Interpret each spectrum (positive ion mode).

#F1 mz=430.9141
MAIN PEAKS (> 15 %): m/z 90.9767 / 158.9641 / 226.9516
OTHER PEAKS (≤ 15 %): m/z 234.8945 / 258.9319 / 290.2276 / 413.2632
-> Reads as salt cluster ion (C6H6O12Na7+). Elutes at 531 s.

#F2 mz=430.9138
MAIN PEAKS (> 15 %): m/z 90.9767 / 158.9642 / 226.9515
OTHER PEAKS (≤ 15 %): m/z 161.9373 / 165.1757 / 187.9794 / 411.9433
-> Reads as salt cluster ion (C6H6O12Na7+). Elutes at 642 s.

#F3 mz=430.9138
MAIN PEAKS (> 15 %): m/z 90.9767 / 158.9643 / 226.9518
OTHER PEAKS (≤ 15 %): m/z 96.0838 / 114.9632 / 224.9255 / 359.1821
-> Reads as salt cluster ion (C6H6O12Na7+). Elutes at 575 s.

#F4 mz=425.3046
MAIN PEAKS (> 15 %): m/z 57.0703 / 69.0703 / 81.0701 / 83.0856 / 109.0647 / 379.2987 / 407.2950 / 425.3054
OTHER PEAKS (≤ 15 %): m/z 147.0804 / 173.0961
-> The ion is C28H41O3+. This scan alone may not settle the call. Elutes at 521 s.
Fragment ions: 425.3054 C28H41O3+ (precursor) | 407.2950 C28H39O2+ loss of H2O | 379.2987 C27H39O+ loss of CH2O2 | 173.0961 C12H13O+ | 147.0804 C10H11O+ | 109.0647 C7H9O+ | 83.0856 C6H11+ | 81.0701 C6H9+ | 69.0703 C5H9+ | 57.0703 C4H9+

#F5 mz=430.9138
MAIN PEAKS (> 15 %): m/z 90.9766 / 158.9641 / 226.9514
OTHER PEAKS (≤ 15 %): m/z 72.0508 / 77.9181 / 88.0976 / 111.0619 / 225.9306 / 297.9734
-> Reads as salt cluster ion (C6H6O12Na7+). Elutes at 664 s.

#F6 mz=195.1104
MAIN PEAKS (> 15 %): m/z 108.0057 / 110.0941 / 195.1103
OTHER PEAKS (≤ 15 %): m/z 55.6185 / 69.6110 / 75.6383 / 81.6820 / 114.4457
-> Likely formula C8H16N2O2 ([M+Na]+, ion C8H16N2NaO2+). Elutes at 700 s.
Fragment ions: 195.1103 C8H16N2NaO2+ (precursor) | 110.0941 C5H13NNa+ loss of C3H3NO2 | 108.0057 C3H3NNaO2+ loss of C5H13N

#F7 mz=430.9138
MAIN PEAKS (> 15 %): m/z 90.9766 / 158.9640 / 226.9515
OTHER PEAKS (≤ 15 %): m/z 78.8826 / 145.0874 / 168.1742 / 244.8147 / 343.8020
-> Reads as salt cluster ion (C6H6O12Na7+). Elutes at 597 s.

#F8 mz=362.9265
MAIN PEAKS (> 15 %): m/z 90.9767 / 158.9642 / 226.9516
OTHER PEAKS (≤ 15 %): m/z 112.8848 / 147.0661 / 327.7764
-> Reads as salt cluster ion (C5H5O10Na6+). Elutes at 560 s.

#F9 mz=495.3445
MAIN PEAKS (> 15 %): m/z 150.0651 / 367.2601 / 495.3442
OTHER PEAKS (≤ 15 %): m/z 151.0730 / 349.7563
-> Tentative composition C30H48NaO4+. Elutes at 527 s.
Fragment ions: 495.3442 C30H48NaO4+ (precursor) | 367.2601 C23H36NaO2+ | 151.0730 C7H12NaO2+

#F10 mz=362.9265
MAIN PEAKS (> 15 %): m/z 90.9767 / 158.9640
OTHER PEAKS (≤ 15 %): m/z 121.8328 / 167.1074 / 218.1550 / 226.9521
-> Reads as salt cluster ion (C5H5O10Na6+). Elutes at 582 s.

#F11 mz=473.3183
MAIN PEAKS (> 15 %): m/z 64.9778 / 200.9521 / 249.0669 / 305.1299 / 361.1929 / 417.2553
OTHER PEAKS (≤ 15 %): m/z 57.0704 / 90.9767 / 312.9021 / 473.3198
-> Likely formula C29H45O3P ([M+H]+, ion C29H46O3P+). Class: Benzene and substituted derivatives. Elutes at 545 s.
Ranked candidates for C29H45O3P [M+H]+: CC(C)(C)c1ccc(OP(C)(=O)Oc2ccc(C(C)(C)C)cc2C(C)(C)C)c(C(C)(C)C)c1: 25% | bis(2,4-ditert-butylphenyl) methyl phosphite, COP(Oc1ccc(C(C)(C)C)cc1C(C)(C)C)Oc1ccc(C(C)(C)C)cc1C(C)(C)C: 14% | Cc1cc(C(C)(C)C)c(OP(O)Oc2ccc(C(C)(C)C)cc2C(C)(C)C)c(C(C)(C)C)c1: 11% | not listed: 50%
Fragment ions: 473.3198 C29H46O3P+ (precursor) | 417.2553 C25H38O3P+ loss of C4H8 | 361.1929 C21H30O3P+ | 305.1299 C17H22O3P+ | 249.0669 C13H14O3P+ | 57.0704 C4H9+

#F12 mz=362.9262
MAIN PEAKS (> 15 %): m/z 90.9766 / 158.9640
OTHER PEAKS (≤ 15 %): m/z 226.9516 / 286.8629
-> Reads as salt cluster ion (C5H5O10Na6+). Elutes at 671 s.

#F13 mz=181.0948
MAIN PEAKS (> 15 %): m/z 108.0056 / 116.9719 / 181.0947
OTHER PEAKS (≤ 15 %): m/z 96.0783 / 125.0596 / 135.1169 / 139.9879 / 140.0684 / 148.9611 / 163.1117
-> Tentative composition C7H14N2NaO2+. Elutes at 518 s.

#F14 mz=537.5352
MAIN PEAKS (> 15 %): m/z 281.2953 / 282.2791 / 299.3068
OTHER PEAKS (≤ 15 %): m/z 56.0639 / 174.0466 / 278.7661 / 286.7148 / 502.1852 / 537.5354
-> Likely N-[2-(hexadecanoylamino)ethyl]hexadecanamide, CCCCCCCCCCCCCCCC(=O)NCCNC(=O)CCCCCCCCCCCCCCC or a close isomer (C34H68N2O2, [M+H]+). Class: Fatty Acyls. Elutes at 520 s.
Ranked candidates for C34H68N2O2 [M+H]+: N-[2-(hexadecanoylamino)ethyl]hexadecanamide, CCCCCCCCCCCCCCCC(=O)NCCNC(=O)CCCCCCCCCCCCCCC: 72% | 2-hexyl-N-[2-(2-hexyldecanoylamino)ethyl]decanamide, CCCCCCCCC(CCCCCC)C(=O)NCCNC(=O)C(CCCCCC)CCCCCCCC: 4% | not listed: 24%
Fragment ions: 537.5354 C34H69N2O2+ (precursor) | 282.2791 C18H36NO+ | 281.2953 C18H37N2+

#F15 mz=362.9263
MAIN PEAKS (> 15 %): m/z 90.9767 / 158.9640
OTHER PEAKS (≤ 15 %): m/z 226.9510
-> Reads as salt cluster ion (C5H5O10Na6+). Elutes at 604 s.

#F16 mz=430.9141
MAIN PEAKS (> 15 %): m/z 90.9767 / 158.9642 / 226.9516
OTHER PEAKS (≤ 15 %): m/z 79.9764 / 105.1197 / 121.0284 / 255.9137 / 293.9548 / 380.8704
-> Reads as salt cluster ion (C6H6O12Na7+). Elutes at 553 s.

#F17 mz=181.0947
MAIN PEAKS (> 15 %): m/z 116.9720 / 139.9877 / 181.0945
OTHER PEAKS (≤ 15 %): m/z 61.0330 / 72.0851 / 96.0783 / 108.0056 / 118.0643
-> Tentative composition C7H14N2NaO2+. Elutes at 681 s.

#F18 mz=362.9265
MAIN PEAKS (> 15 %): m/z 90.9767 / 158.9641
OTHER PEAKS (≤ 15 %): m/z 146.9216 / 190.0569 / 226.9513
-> Reads as salt cluster ion (C5H5O10Na6+). Elutes at 627 s.

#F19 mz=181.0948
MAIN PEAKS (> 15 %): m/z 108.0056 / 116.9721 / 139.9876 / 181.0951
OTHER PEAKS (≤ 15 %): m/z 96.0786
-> Tentative composition C7H14N2NaO2+. Elutes at 562 s.

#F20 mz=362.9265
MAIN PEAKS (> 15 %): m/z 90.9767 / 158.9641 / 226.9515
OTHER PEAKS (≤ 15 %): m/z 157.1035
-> Reads as salt cluster ion (C5H5O10Na6+). Elutes at 538 s.

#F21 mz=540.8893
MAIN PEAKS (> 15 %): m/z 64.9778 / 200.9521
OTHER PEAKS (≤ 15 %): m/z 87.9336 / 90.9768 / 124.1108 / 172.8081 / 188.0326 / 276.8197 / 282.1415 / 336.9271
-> Likely inorganic or metal-containing ion. Elutes at 544 s.

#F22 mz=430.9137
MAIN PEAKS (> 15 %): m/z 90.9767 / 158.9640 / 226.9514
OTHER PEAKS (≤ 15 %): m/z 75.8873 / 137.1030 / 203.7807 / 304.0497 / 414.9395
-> Reads as salt cluster ion (C6H6O12Na7+). Elutes at 620 s.

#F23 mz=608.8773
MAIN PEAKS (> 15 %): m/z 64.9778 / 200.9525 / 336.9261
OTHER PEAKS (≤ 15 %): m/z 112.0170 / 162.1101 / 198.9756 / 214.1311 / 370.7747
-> Likely inorganic or metal-containing ion. Elutes at 539 s.

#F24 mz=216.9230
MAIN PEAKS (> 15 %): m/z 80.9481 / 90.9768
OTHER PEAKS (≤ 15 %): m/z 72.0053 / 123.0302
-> Likely inorganic or metal-containing ion. Elutes at 512 s.

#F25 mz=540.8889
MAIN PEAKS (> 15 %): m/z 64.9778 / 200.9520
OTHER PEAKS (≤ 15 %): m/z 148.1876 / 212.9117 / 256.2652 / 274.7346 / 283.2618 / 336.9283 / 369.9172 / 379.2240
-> Likely inorganic or metal-containing ion. Elutes at 519 s.

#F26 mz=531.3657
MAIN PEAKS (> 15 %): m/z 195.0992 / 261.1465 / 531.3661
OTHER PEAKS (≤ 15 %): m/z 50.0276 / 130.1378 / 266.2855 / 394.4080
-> Tentative composition C30H52NaO6+. Elutes at 518 s.
Fragment ions: 531.3661 C30H52NaO6+ (precursor) | 261.1465 C14H22NaO3+ | 195.0992 C9H16NaO3+

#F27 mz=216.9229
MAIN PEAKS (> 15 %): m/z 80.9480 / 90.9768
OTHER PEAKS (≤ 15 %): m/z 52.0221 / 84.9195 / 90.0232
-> Likely inorganic or metal-containing ion. Elutes at 534 s.

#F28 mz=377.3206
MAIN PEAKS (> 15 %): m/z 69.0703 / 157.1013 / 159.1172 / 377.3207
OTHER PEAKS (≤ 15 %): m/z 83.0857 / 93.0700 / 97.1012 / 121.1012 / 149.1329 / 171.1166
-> Tentative composition C28H41+. Elutes at 541 s.
Ranked candidates for C28H44O2 [M+H-2H2O]+: CC(C)C(C)C=CC(C)C1CCC2C3=CC=C4CC(O)C(O)CC4(C)C3CCC21C: 5% | CC1=C(C=CC2=CCCC3(C)C2CCC3C(C)C=CC(C)C(C)C)CC(O)CC1O: 5% | not listed: 90%
Fragment ions: 377.3207 C28H41+ (precursor) | 171.1166 C13H15+ | 159.1172 C12H15+ | 157.1013 C12H13+ | 149.1329 C11H17+ | 97.1012 C7H13+ | 93.0700 C7H9+ | 83.0857 C6H11+ | 69.0703 C5H9+

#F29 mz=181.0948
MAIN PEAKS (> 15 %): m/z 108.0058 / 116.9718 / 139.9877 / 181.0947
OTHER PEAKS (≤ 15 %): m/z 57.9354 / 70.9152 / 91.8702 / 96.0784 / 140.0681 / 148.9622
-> Tentative composition C7H14N2NaO2+. Elutes at 540 s.

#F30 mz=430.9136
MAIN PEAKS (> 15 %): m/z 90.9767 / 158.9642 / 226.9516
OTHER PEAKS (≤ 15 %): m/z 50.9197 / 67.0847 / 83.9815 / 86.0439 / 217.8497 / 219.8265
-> Reads as salt cluster ion (C6H6O12Na7+). Elutes at 686 s.

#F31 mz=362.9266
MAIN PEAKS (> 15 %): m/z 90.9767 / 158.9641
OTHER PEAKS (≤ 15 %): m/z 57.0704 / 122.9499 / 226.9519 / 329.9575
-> Reads as salt cluster ion (C5H5O10Na6+). Elutes at 515 s.

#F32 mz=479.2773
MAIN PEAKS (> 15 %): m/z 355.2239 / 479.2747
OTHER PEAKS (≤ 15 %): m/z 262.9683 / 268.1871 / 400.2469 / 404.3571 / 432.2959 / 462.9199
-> Tentative composition C25H44KO6+. Another ion of the same compound would help confirm this. Elutes at 513 s.

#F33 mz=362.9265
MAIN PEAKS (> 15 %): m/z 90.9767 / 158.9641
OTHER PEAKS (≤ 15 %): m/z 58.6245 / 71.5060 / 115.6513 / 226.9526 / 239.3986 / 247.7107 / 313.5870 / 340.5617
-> Reads as salt cluster ion (C5H5O10Na6+). Elutes at 693 s.

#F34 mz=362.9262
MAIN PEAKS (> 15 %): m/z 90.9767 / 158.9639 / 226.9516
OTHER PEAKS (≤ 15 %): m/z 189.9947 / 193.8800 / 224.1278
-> Reads as salt cluster ion (C5H5O10Na6+). Elutes at 649 s.

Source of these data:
Source given for the study: environmental samples
Acquired on: Q Exactive
Method: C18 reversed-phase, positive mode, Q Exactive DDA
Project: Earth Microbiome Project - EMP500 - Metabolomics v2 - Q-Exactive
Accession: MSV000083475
